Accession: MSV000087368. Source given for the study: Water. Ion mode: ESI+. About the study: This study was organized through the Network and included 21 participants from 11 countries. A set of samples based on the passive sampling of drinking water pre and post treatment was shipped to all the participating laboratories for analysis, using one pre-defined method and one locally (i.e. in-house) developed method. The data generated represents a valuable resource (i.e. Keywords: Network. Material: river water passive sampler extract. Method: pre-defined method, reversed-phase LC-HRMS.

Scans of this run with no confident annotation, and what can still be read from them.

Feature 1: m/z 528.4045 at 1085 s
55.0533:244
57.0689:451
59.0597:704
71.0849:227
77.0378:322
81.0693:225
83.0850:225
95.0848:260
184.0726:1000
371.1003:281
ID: Not annotated.

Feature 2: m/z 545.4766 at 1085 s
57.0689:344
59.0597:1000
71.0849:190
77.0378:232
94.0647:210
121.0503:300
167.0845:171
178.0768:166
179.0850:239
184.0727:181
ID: Not annotated.

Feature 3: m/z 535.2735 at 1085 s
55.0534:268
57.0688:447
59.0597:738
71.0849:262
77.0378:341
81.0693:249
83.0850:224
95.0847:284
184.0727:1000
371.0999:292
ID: No confident match or formula.
